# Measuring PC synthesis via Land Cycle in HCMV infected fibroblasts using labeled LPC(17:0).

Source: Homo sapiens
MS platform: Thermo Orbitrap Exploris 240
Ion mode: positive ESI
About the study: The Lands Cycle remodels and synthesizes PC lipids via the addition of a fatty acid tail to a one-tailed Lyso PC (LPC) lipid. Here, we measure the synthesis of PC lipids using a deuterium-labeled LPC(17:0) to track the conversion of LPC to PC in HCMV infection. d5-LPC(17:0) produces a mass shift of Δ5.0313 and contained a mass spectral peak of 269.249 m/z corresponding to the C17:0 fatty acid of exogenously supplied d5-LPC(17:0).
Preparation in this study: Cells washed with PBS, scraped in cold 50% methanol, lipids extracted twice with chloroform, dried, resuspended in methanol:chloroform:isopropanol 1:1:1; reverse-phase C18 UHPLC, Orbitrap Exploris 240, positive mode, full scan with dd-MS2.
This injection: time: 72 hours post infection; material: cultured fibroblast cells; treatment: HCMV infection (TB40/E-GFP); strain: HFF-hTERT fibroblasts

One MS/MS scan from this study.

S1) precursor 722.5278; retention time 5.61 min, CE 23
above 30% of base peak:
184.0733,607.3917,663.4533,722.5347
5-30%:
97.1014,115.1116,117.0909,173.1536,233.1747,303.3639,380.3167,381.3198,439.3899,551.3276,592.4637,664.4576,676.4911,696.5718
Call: Mass differences fit C3H9N to 663.4533. The spectrum may be mixed.
